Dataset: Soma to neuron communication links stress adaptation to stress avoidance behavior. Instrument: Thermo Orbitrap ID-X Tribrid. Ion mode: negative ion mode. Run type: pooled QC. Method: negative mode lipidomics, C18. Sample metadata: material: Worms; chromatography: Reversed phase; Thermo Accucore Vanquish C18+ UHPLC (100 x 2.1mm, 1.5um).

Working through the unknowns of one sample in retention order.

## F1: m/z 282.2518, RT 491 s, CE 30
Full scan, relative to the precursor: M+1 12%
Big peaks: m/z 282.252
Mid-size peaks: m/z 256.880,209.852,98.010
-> Ion formula C18H33O2-; adduct and structure open. What was isolated is the M+1 isotope of that ion.

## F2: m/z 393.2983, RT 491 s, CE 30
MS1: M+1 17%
Big peaks: m/z 311.296 [C20H39O2- (loss of C4H2O2)]
Mid-size peaks: m/z 393.299 [C24H41O4- (precursor)],121.030 [C7H5O2-],88.049,59.014 [C2H3O2-]
-> Ion formula probably C24H41O4-.

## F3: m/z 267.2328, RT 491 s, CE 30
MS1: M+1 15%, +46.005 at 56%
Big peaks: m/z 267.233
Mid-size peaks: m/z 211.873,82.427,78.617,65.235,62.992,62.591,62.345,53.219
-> Ion formula probably C17H31O2-. Another ion of the same compound would help confirm this.

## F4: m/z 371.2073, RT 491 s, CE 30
Big peaks: m/z 87.009 [C3H3O3-],59.014 [C2H3O2-]
Mid-size peaks: m/z 353.270,293.786,255.762,223.239,131.156,102.097
-> Ion formula probably C19H31O7-. A better scan would help confirm this. The spectrum may be mixed.

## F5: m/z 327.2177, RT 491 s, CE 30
Big peaks: m/z 327.214 [C18H31O5- (precursor)],309.246,235.903,118.843,99.046 [C5H7O2-],59.014 [C2H3O2-]
Mid-size peaks: m/z 118.985
-> Ion formula probably C18H31O5-. A better scan would help confirm this. The spectrum may be mixed.

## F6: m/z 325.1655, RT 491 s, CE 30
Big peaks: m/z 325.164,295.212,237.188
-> Ion formula probably C17H25O6-. A better scan would help confirm this. The spectrum may be mixed.

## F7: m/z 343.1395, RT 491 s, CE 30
Big peaks: m/z 87.009 [C3H3O3-],59.014 [C2H3O2-]
Mid-size peaks: m/z 343.141 [C16H23O8- (precursor)],282.787,171.026,141.119,139.170,113.061 [C6H9O2-]
-> Ion formula probably C16H23O8-. The spectrum may be mixed.

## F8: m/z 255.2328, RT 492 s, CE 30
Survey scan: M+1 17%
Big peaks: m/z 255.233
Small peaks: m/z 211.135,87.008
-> Ion formula probably C16H31O2-. A better scan would help confirm this.

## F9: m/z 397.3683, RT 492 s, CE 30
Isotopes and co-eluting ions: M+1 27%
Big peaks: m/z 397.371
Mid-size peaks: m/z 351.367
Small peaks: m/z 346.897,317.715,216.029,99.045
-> Ion formula probably C25H49O3-.

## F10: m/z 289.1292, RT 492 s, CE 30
Big peaks: m/z 59.014 [C2H3O2-]
Mid-size peaks: m/z 289.130 [C13H21O7- (precursor)],228.976,122.037,116.104,113.061 [C6H9O2-],87.009 [C3H3O3-],60.017,57.035 [C3H5O-]
-> Ion formula probably C13H21O7-. The spectrum may be mixed.

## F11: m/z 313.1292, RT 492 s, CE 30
Big peaks: m/z 91.022,59.014 [C2H3O2-]
Mid-size peaks: m/z 255.196,188.975,87.009 [C3H3O3-],60.914
-> Ion formula probably C15H21O7-. A better scan would help confirm this. The spectrum may be mixed.

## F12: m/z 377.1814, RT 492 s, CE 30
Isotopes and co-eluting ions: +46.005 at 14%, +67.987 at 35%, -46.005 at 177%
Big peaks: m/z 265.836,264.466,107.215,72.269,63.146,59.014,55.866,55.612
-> Ion formula C17H29O9-; adduct and structure open. A better scan would help confirm this. Much of the strong signal is not assigned to this ion.

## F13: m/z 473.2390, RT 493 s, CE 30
Big peaks: m/z 87.009 [C3H3O3-],59.014 [C2H3O2-]
Mid-size peaks: m/z 143.071 [C7H11O3-]
-> Ion formula probably C23H37O10-. Another ion of the same compound would help confirm this. The spectrum may be mixed.

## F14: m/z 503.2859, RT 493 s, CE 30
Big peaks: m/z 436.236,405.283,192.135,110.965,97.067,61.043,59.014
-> Ion formula probably C25H43O10-. Another ion of the same compound would help confirm this. The spectrum may be mixed.

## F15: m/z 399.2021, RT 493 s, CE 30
Big peaks: m/z 360.272,325.273,187.160,87.009 [C3H3O3-],59.014 [C2H3O2-]
-> Ion formula probably C20H31O8-. The spectrum may be mixed.
